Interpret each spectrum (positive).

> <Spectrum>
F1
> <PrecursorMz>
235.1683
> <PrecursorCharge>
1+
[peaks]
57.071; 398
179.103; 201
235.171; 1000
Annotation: [M+H]+ of C15H22O2, probably 3,5-Ditert-butyl-4-hydroxybenzaldehyde, CC(C)(C)c1cc(C=O)cc(C(C)(C)C)c1O. RT 26.7 min.
Candidates for C15H22O2 [M+H]+, with the chance of each: 3,5-Ditert-butyl-4-hydroxybenzaldehyde, CC(C)(C)c1cc(C=O)cc(C(C)(C)C)c1O (88%); 3,5-Di-tert-butylsalicylaldehyde, CC(C)(C)c1cc(C=O)c(O)c(C(C)(C)C)c1 (6%); other (6%)

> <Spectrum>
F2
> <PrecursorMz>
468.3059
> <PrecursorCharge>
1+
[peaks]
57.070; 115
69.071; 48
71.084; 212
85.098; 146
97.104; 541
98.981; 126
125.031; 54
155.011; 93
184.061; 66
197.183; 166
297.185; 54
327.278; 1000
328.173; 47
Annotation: Best ion formula, uncertain: C22H47NO7P+. Class: Glycerophospholipids. A better scan would help confirm this. RT 26.6 min.

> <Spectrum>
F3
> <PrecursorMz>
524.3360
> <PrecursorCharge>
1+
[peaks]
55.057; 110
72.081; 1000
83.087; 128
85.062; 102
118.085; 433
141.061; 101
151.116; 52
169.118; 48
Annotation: Fragments with one fitting formula: 118.085 C5H12NO2+, 83.087 C6H11+, 72.081 C4H10N+. No confident formula. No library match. RT 26.1 min.

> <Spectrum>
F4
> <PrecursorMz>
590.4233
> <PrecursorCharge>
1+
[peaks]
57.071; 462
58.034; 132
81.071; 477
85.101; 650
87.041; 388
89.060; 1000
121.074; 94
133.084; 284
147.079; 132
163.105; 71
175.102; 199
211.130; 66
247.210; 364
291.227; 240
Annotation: [M+NH4]+ of C31H56O9, probably CCCCCCCCCc1ccc(OCCOCCOCCOCCOCCOCCOCCOCCO)cc1. Class: Phenol ethers. RT 27.4 min.
Candidates for C31H56O9 [M+NH4]+, with the chance of each: CCCCCCCCCc1ccc(OCCOCCOCCOCCOCCOCCOCCOCCO)cc1 (70%); other (30%)

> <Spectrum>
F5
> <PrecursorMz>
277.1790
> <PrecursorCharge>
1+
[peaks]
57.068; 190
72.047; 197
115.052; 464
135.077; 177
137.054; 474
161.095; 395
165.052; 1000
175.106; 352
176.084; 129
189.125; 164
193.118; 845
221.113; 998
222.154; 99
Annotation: The ion is C17H25O3+. Another ion of the same compound would help confirm this. Some main peaks are unassigned, so the spectrum may be mixed. RT 26.5 min.

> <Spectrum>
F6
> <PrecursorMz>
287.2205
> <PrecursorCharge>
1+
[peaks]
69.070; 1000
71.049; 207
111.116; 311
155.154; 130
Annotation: Likely formula C16H30O4 ([M+H]+, ion C16H31O4+). RT 27.9 min.
Candidates for C16H30O4 [M+H]+, with the chance of each: 2,2,4-Trimethyl-1,3-pentadienol diisobutyrate, CC(C)C(=O)OCC(C)(C)C(OC(=O)C(C)C)C(C)C (30%); CCCC(=O)OC(C(C)C)C(C)(C)COC(=O)C(C)C (8%); other (62%)

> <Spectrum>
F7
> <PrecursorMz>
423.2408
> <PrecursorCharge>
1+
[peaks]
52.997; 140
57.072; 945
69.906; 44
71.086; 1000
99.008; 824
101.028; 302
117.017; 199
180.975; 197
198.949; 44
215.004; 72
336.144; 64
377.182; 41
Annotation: [M+H]+ of C20H38O7S; a weak lead is Docusate, CCCCC(CC)COC(=O)CC(C(=O)OCC(CC)CCCC)S(=O)(=O)O or something close to it. Class: Fatty Acyls. A better scan would help confirm this. RT 26.1 min.
Candidates for C20H38O7S [M+H]+, with the chance of each: Docusate, CCCCC(CC)COC(=O)CC(C(=O)OCC(CC)CCCC)S(=O)(=O)O (41%); 1,4-dioctoxy-1,4-dioxobutane-2-sulfonic acid, CCCCCCCCOC(=O)CC(C(=O)OCCCCCCCC)S(=O)(=O)O (8%); 3,4-bis(2-ethylhexoxy)-1,4-dioxobutane-1-sulfonic acid, CCCCC(CC)COC(=O)C(CC(=O)S(=O)(=O)O)OCC(CC)CCCC (5%); 1,4-di(octan-3-yloxy)-1,4-dioxobutane-2-sulfonic acid, CCCCCC(CC)OC(=O)CC(C(=O)OC(CC)CCCCC)S(=O)(=O)O (3%); 1,4-bis(6-methylheptoxy)-1,4-dioxobutane-2-sulfonic acid, CC(C)CCCCCOC(=O)CC(C(=O)OCCCCCC(C)C)S(=O)(=O)O (3%); other (40%)

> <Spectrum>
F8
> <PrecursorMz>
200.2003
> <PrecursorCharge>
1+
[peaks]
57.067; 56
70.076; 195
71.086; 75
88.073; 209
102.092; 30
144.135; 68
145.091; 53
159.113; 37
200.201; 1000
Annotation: Best ion formula, uncertain: C12H26NO+. RT 26.5 min.

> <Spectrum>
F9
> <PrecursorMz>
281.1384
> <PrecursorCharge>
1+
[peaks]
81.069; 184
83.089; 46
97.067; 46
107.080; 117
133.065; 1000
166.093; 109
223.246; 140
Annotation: Best ion formula, uncertain: C15H21O5+. A better scan would help confirm this. RT 26.3 min.

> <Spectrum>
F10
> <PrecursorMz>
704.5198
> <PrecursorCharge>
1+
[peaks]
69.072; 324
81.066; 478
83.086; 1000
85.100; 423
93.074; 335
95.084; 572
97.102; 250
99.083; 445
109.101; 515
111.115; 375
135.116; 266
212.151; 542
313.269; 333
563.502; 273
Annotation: Mass differences fit C2H8NO4P to 563.502. Best ion formula, uncertain: C38H75NO8P+. Class: Glycerophospholipids. RT 28.3 min.

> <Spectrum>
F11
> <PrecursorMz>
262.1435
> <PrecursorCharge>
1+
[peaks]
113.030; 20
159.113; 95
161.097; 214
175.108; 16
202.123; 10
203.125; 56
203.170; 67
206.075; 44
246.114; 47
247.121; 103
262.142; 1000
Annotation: Best ion formula, uncertain: C15H20NO3+. RT 27.0 min.

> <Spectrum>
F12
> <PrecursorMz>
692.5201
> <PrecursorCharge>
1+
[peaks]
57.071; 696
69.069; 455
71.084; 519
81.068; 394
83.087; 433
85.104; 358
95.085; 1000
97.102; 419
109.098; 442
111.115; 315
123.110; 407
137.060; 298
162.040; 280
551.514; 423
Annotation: Best ion formula, uncertain: C37H75NO8P+. A better scan would help confirm this. RT 26.0 min.

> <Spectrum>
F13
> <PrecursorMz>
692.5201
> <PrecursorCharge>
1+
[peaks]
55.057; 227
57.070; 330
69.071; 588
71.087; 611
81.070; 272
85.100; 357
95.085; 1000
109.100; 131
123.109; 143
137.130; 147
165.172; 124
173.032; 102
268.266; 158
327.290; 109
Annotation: Likely the lipid PE 32:0 (C37H74NO8P, [M+H]+). RT 26.9 min.

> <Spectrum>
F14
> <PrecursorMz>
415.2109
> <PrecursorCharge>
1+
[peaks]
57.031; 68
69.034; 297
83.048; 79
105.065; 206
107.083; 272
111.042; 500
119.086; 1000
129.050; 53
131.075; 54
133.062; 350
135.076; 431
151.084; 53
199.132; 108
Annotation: [M+H]+ of C24H30O6; best candidate, uncertain: Dimethyldibenzylidene sorbitol, Cc1ccc(C2OC3COC(c4ccc(C)c(C)c4)OC3C(C(O)CO)O2)cc1C. RT 26.3 min.
Candidates for C24H30O6 [M+H]+, with the chance of each: Dimethyldibenzylidene sorbitol, Cc1ccc(C2OC3COC(c4ccc(C)c(C)c4)OC3C(C(O)CO)O2)cc1C (56%); other (44%)

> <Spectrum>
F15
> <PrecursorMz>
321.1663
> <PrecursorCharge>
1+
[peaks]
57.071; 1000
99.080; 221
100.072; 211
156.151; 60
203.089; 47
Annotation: Fragments with one fitting formula: 57.071 C4H9+. Tentative formulas, best first: C13H25N2O7+ (score 0.10, explains 81%). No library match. RT 27.3 min.

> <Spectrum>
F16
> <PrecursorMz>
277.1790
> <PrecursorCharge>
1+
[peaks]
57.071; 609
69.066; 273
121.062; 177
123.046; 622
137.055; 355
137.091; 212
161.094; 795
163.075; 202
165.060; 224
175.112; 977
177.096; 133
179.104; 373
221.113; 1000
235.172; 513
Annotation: Best ion formula, uncertain: C17H25O3+. A better scan would help confirm this. Some main peaks are unassigned, so the spectrum may be mixed. RT 26.8 min.

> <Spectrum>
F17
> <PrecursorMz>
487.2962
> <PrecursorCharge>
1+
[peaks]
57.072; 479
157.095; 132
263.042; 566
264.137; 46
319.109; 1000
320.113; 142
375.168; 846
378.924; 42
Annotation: Best ion formula, uncertain: C29H44O4P+. Another ion of the same compound would help confirm this. RT 26.8 min.

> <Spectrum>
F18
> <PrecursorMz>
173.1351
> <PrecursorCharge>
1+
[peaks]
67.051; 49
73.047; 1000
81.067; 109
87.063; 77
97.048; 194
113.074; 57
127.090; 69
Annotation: Likely siloxane background ion. RT 26.0 min.

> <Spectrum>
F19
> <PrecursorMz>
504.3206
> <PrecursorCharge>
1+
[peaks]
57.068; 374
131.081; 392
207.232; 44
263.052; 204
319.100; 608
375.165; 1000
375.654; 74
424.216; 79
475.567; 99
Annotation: Best ion formula, uncertain: C29H47NO4P+. A better scan would help confirm this. Some main peaks are unassigned, so the spectrum may be mixed. RT 26.9 min.

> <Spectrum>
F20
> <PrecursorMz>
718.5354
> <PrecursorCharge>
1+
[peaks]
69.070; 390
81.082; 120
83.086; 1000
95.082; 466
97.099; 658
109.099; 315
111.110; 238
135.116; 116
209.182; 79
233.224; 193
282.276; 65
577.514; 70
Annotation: Best ion formula, uncertain: C39H77NO8P+. RT 27.3 min.

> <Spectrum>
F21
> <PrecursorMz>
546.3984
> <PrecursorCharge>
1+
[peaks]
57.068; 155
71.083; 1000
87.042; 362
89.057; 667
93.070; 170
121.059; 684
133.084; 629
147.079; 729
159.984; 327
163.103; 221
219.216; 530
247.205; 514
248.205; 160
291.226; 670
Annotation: Likely formula C29H52O8 ([M+NH4]+, ion C29H56NO8+). Some main peaks are unassigned, so the spectrum may be mixed. RT 27.5 min.

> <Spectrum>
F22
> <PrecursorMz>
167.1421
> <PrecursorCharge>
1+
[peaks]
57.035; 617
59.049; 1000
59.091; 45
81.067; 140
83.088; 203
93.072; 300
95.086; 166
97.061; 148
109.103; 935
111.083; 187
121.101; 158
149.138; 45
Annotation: Fragments with one fitting formula: 109.103 C8H13+, 95.086 C7H11+, 59.049 C3H7O+. Tentative formulas, best first: C11H19O+ (score 0.63, explains 58%). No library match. RT 28.3 min.

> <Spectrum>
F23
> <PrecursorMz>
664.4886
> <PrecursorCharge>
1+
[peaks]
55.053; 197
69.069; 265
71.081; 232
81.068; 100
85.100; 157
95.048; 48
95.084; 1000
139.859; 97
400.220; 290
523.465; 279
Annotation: Mass differences fit C2H8NO4P to 523.465. Best ion formula, uncertain: C35H71NO8P+. Class: Glycerophospholipids. RT 28.2 min.

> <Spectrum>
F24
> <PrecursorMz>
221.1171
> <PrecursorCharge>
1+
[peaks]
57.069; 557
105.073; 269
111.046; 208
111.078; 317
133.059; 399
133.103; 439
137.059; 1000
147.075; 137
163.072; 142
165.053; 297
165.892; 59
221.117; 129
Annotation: Mass differences fit C4H8 to 165.053. Best ion formula, uncertain: C13H17O3+. RT 26.5 min.

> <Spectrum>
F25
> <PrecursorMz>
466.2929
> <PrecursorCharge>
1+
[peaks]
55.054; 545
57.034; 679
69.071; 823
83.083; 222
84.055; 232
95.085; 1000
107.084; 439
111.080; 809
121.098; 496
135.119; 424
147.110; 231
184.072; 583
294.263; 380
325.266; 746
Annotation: Best ion formula, uncertain: C22H45NO7P+. RT 26.1 min.

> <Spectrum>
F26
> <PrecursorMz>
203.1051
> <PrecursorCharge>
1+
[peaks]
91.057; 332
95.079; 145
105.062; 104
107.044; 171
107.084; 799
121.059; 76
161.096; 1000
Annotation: The ion is C13H15O2+. A better scan would help confirm this. RT 26.9 min.

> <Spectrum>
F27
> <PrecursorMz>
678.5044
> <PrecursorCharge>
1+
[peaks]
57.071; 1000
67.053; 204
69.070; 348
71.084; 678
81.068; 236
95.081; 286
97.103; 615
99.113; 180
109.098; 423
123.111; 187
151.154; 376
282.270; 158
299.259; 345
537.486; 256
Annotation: Mass differences fit C2H8NO4P to 537.486. Likely the lipid PE 31:0 (C36H72NO8P, [M+H]+). RT 27.0 min.

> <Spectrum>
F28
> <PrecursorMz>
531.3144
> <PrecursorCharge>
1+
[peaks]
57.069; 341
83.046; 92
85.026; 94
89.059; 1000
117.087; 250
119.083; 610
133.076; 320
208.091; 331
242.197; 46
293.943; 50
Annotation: Fragments with one fitting formula: 89.059 C4H9O2+, 57.069 C4H9+. Commonly read as 89.059 (polyethylene glycol unit), though other structures fit. No confident formula. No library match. RT 26.0 min.

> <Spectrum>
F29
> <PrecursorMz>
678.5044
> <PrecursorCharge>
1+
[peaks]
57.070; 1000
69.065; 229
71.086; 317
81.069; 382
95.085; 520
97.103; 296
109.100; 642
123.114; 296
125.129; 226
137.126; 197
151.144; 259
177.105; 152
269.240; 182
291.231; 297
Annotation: Best ion formula, uncertain: C36H73NO8P+. Class: Glycerophospholipids. RT 27.4 min.

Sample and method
Source: Streptomyces sp.
Instrument: 6530A Q-TOF LC/MS
Study design: Extracts of environmental Streptomyces and Nocardia actinobacterial isolates from Mexico were profiled by LC-MS/MS for natural products discovery. The design is a survey of isolates without treatment groups.
Preparation in this study: Bacterial extracts at 300 ng/uL, 2 uL injection, reverse phase C18 LC, positive electrospray ionization on an Agilent 6530A Q-TOF.
Study: Mexican Actinobacterial Isolates
Keywords: Streptomyces, Nocardia, Natural products
Accession: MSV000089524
